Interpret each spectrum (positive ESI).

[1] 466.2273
[95.0494, 24] = C6H7O+,[135.0806, 7] = C9H11O+,[163.0749, 74] = C10H11O2+,[181.0859, 43] = C10H13O3+,[199.0963, 10] = C10H15O4+,[205.0859, 100] = C12H13O3+,[223.0961, 76] = C12H15O4+,[241.1065, 23] = C12H17O5+,[286.1649, 10] = C14H24NO5+,[334.7223, 18]
Interpretation: Ion formula probably C20H36NO11+. tR 2.1 min.

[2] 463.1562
[205.0469, 19] = C9H10NaO4+,[266.0757, 13] = C11H15NaO6+•,[267.0844, 3] = C11H16NaO6+,[334.7092, 5],[362.2153, 1],[415.1364, 2] = C20H24NaO8+ (loss of CH4O2),[463.1565, 100] = precursor
Interpretation: [M+Na]+ of C21H28O10; best candidate, uncertain: COc1cc(C(O)C(CO)Oc2c(OC)cc(C(O)C(O)CO)cc2OC)ccc1O. tR 2.6 min.
Structure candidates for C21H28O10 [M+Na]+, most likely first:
- COc1cc(C(O)C(CO)Oc2c(OC)cc(C(O)C(O)CO)cc2OC)ccc1O (0.60)
- not listed (0.40)

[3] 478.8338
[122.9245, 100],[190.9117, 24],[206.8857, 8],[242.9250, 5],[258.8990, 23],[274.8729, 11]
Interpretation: Reads as inorganic or metal-containing ion. tR 1.8 min.

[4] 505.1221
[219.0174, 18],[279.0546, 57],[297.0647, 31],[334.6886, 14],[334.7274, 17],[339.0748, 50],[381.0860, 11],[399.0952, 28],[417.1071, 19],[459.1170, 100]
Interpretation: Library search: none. Candidate ion formulas, none certain: C18H25N4O11S+ 0.37. Losses from the precursor: CH2O2 to 459.1170. tR 2.1 min.

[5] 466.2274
[95.0496, 27] = C6H7O+,[135.0804, 12] = C9H11O+,[163.0751, 75] = C10H11O2+,[181.0861, 37] = C10H13O3+,[205.0857, 100] = C12H13O3+,[223.0962, 76] = C12H15O4+,[241.1066, 21] = C12H17O5+,[286.1649, 8] = C14H24NO5+,[334.7040, 8],[334.7402, 10]
Interpretation: Ion formula probably C20H36NO11+. tR 2.1 min.

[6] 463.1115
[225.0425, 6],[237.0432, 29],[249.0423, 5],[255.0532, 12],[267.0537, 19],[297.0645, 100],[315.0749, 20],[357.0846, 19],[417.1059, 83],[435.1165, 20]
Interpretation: Reads as metal adduct ion. tR 2.4 min.

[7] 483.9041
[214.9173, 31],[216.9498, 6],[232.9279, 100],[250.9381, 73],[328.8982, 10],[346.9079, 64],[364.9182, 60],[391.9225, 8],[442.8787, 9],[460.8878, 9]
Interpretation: Reads as inorganic or metal-containing ion. tR 1.7 min.

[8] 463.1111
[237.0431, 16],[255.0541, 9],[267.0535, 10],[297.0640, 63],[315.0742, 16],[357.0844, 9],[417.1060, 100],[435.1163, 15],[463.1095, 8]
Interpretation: Reads as metal adduct ion. tR 2.5 min.

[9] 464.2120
[100.1125, 7],[151.0752, 9] = C9H11O2+,[161.0596, 7],[179.0701, 100],[239.0904, 29],[284.1470, 6],[334.6627, 6],[334.7007, 13],[334.7362, 10],[427.4168, 7]
Interpretation: C20H34NO11+; most likely C20H30O11 as [M+NH4]+. No structure assigned. A better scan would help confirm this. tR 2.1 min.
Structure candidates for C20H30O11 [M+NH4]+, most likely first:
- crosatoside B, CC1OC(OC2C(OCCc3ccc(O)cc3)OC(CO)C(O)C2O)C(O)C(O)C1O (0.07)
- CC1OC(OCC2OC(Oc3ccc(CCO)cc3)C(O)C(O)C2O)C(O)C(O)C1O (0.06)
- CC1OC(OCC2OC(OCCc3ccc(O)cc3)C(O)C(O)C2O)C(O)C(O)C1O (0.05)
- not listed (0.82)

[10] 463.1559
[100.1121, 2],[205.0468, 20] = C9H10NaO4+,[256.1037, 2],[266.0756, 13] = C11H15NaO6+•,[297.0627, 2],[334.7131, 5],[360.0276, 2],[423.0471, 2],[432.1147, 2],[463.1566, 100] = precursor
Interpretation: [M+Na]+ of C21H28O10; best candidate, uncertain: COc1cc(C(O)C(CO)Oc2c(OC)cc(C(O)C(O)CO)cc2OC)ccc1O. A better scan would help confirm this. tR 2.6 min.
Structure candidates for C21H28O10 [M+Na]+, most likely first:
- COc1cc(C(O)C(CO)Oc2c(OC)cc(C(O)C(O)CO)cc2OC)ccc1O (0.55)
- not listed (0.45)

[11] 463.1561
[82.9307, 3],[205.0470, 18] = C9H10NaO4+,[266.0760, 15] = C11H15NaO6+•,[334.6853, 3],[334.7257, 5],[395.7637, 2],[413.7058, 2],[417.0914, 2],[423.0175, 3],[463.1571, 100] = precursor
Interpretation: [M+Na]+ of C21H28O10; best candidate, uncertain: COc1cc(C(O)C(CO)Oc2c(OC)cc(C(O)C(O)CO)cc2OC)ccc1O. A better scan would help confirm this. tR 2.6 min.
Structure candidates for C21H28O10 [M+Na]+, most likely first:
- COc1cc(C(O)C(CO)Oc2c(OC)cc(C(O)C(O)CO)cc2OC)ccc1O (0.55)
- not listed (0.45)

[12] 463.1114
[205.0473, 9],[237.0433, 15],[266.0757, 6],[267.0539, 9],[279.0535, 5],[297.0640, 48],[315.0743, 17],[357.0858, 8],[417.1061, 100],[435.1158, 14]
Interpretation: Reads as metal adduct ion. tR 2.5 min.

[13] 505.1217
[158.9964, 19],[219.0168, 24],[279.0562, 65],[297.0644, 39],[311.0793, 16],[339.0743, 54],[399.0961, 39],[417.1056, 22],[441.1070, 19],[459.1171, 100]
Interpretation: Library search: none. No confident formula. Losses from the precursor: CH2O2 to 459.1171, CH2O2 + H2O to 441.1070. tR 2.1 min.

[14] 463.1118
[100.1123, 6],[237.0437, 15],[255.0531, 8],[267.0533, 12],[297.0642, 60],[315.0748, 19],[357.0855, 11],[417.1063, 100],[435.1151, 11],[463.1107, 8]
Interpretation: Reads as metal adduct ion. tR 2.0 min.

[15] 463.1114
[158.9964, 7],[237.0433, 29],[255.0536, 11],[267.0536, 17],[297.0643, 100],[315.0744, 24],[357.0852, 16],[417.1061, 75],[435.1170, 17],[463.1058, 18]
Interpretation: Reads as metal adduct ion. tR 2.4 min.

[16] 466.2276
[95.0495, 30] = C6H7O+,[163.0752, 69] = C10H11O2+,[163.0881, 10],[181.0858, 50] = C10H13O3+,[205.0858, 100] = C12H13O3+,[223.0963, 82] = C12H15O4+,[241.1056, 16],[286.1632, 11],[304.0535, 11],[334.7385, 13]
Interpretation: Ion formula probably C20H36NO11+. tR 2.0 min.

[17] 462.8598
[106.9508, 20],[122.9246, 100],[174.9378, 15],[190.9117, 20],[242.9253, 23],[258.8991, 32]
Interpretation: Reads as inorganic or metal-containing ion. tR 1.8 min.

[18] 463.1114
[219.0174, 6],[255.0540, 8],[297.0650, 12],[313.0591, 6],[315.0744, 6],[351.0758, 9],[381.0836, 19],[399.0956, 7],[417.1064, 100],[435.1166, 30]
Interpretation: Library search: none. No confident formula. Losses from the precursor: CO to 435.1166, CH2O2 to 417.1064. tR 2.4 min.

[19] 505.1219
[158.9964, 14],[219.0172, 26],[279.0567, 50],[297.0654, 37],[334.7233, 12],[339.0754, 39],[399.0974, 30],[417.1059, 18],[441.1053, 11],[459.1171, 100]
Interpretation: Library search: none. Candidate ion formulas, none certain: C18H25N4O11S+ 0.26. Losses from the precursor: CH2O2 to 459.1171. tR 2.1 min.

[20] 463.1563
[82.9306, 1],[100.1123, 2],[205.0465, 17] = C9H10NaO4+,[266.0754, 12] = C11H15NaO6+•,[267.0831, 3],[297.0654, 2],[334.7143, 5],[334.7565, 2],[423.0383, 3],[463.1567, 100] = precursor
Interpretation: C21H28NaO10+; most likely C21H28O10 as [M+Na]+. No structure assigned. A better scan would help confirm this. tR 2.6 min.
Structure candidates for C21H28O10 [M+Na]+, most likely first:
- COc1cc(C(O)C(CO)Oc2c(OC)cc(C(O)C(O)CO)cc2OC)ccc1O (0.43)
- COc1cc(C(O)C(CO)Oc2c(OC)cc(C(O)CO)cc2OC)cc(OC)c1O (in silico) (0.03)
- not listed (0.54)

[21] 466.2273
[95.0496, 19] = C6H7O+,[123.0440, 7] = C7H7O2+,[135.0803, 13] = C9H11O+,[163.0752, 75] = C10H11O2+,[181.0860, 35] = C10H13O3+,[205.0857, 100] = C12H13O3+,[223.0962, 60] = C12H15O4+,[241.1066, 24] = C12H17O5+,[286.1641, 8],[334.7294, 7]
Interpretation: Ion formula probably C20H36NO11+. tR 2.1 min.

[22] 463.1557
[170.8482, 1],[205.0470, 18] = C9H10NaO4+,[266.0755, 12] = C11H15NaO6+•,[267.0830, 2],[281.2048, 2],[334.6844, 3],[334.7256, 6],[341.9470, 2],[423.0322, 2],[463.1572, 100] = precursor
Interpretation: C21H28NaO10+; most likely C21H28O10 as [M+Na]+. No structure assigned. A better scan would help confirm this. tR 2.6 min.
Structure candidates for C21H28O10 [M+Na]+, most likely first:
- COc1cc(C(O)C(CO)Oc2c(OC)cc(C(O)C(O)CO)cc2OC)ccc1O (0.43)
- COc1cc(C(O)C(CO)Oc2c(OC)cc(C(O)CO)cc2OC)cc(OC)c1O (in silico) (0.03)
- not listed (0.54)

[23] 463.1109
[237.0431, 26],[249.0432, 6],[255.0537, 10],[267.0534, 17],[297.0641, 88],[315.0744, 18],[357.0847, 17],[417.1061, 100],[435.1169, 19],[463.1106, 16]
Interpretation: Reads as metal adduct ion. tR 2.5 min.

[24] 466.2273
[95.0495, 34] = C6H7O+,[135.0801, 10] = C9H11O+,[163.0751, 66] = C10H11O2+,[181.0861, 33] = C10H13O3+,[199.0962, 9] = C10H15O4+,[205.0856, 100] = C12H13O3+,[223.0957, 62] = C12H15O4+,[241.1059, 25],[286.1647, 7] = C14H24NO5+,[334.7106, 24]
Interpretation: Ion formula probably C20H36NO11+. tR 2.1 min.

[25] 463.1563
[82.9805, 2],[189.8174, 2],[205.0467, 17] = C9H10NaO4+,[215.8475, 2],[266.0764, 13] = C11H15NaO6+•,[267.0837, 2] = C11H16NaO6+,[297.0620, 2],[334.6965, 3],[334.7386, 6],[463.1568, 100] = precursor
Interpretation: C21H28NaO10+; most likely C21H28O10 as [M+Na]+. No structure assigned. A better scan would help confirm this. tR 2.6 min.
Structure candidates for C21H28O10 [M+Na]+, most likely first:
- COc1cc(C(O)C(CO)Oc2c(OC)cc(C(O)C(O)CO)cc2OC)ccc1O (0.43)
- COc1cc(C(O)C(CO)Oc2c(OC)cc(C(O)CO)cc2OC)cc(OC)c1O (in silico) (0.03)
- not listed (0.54)

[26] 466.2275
[95.0496, 23] = C6H7O+,[135.0804, 9] = C9H11O+,[163.0750, 83] = C10H11O2+,[181.0861, 31] = C10H13O3+,[205.0856, 100] = C12H13O3+,[223.0964, 59] = C12H15O4+,[241.1067, 23] = C12H17O5+,[286.1659, 8] = C14H24NO5+,[334.6833, 9],[466.2297, 7] = precursor
Interpretation: Ion formula probably C20H36NO11+. tR 2.1 min.

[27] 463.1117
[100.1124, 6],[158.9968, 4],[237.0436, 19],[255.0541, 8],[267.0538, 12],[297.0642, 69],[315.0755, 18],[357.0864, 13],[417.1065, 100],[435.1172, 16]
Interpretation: Reads as metal adduct ion. tR 2.0 min.

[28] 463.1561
[95.8838, 2],[148.9901, 1],[205.0470, 13] = C9H10NaO4+,[266.0754, 11] = C11H15NaO6+•,[334.6949, 3],[334.7319, 4],[334.7932, 2],[360.2625, 1],[463.1568, 100] = precursor
Interpretation: [M+Na]+ of C21H28O10; best candidate, uncertain: COc1cc(C(O)C(CO)Oc2c(OC)cc(C(O)C(O)CO)cc2OC)ccc1O. A better scan would help confirm this. tR 2.6 min.
Structure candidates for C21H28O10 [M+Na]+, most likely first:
- COc1cc(C(O)C(CO)Oc2c(OC)cc(C(O)C(O)CO)cc2OC)ccc1O (0.55)
- not listed (0.45)

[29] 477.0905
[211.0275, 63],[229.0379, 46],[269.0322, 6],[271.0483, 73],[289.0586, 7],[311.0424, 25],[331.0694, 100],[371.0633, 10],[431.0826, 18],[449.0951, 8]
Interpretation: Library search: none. Candidate ion formulas, none certain: C22H18N2NaO9+ 0.13. tR 2.5 min.

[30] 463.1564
[110.9392, 2],[176.8664, 2],[205.0468, 16] = C9H10NaO4+,[266.0757, 13] = C11H15NaO6+•,[267.0843, 3] = C11H16NaO6+,[334.6895, 2],[334.7256, 4],[334.7920, 2],[423.0599, 2],[463.1566, 100] = precursor
Interpretation: C21H28NaO10+; most likely C21H28O10 as [M+Na]+. No structure assigned. A better scan would help confirm this. tR 2.6 min.
Structure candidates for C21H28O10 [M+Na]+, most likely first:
- COc1cc(C(O)C(CO)Oc2c(OC)cc(C(O)C(O)CO)cc2OC)ccc1O (0.43)
- COc1cc(C(O)C(CO)Oc2c(OC)cc(C(O)CO)cc2OC)cc(OC)c1O (in silico) (0.03)
- not listed (0.54)

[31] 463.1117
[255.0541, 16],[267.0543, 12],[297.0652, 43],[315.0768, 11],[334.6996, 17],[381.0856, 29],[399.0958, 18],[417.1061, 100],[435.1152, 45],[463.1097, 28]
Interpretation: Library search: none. No confident formula. Losses from the precursor: CH2O2 + H2O to 399.0958. tR 2.4 min.

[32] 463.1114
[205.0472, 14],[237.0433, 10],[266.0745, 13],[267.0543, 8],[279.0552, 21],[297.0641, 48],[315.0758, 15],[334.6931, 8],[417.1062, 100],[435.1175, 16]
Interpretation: Reads as metal adduct ion. tR 2.5 min.

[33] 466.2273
[95.0494, 26] = C6H7O+,[135.0805, 13] = C9H11O+,[163.0752, 81] = C10H11O2+,[177.0907, 9] = C11H13O2+,[181.0855, 42] = C10H13O3+,[199.0956, 7],[205.0857, 100] = C12H13O3+,[223.0960, 67] = C12H15O4+,[241.1068, 25] = C12H17O5+,[286.1640, 13]
Interpretation: Ion formula probably C20H36NO11+. tR 2.1 min.

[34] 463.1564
[155.0668, 1],[205.0466, 16] = C9H10NaO4+,[266.0762, 11] = C11H15NaO6+•,[267.0849, 2] = C11H16NaO6+,[334.7123, 3],[334.7469, 2],[423.0702, 2],[463.1563, 100] = precursor
Interpretation: [M+Na]+ of C21H28O10; best candidate, uncertain: COc1cc(C(O)C(CO)Oc2c(OC)cc(C(O)C(O)CO)cc2OC)ccc1O. tR 2.7 min.
Structure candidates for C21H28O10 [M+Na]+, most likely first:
- COc1cc(C(O)C(CO)Oc2c(OC)cc(C(O)C(O)CO)cc2OC)ccc1O (0.58)
- not listed (0.42)

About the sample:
Sample origin: Viburnum dentatum
Mass spectrometer: Orbitrap Fusion
Study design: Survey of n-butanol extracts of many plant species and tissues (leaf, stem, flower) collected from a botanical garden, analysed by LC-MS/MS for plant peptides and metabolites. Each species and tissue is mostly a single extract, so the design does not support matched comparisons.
Setting: botanical garden, adult live plants
Material: leaf
Data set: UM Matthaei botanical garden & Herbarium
Keywords: Plant peptides
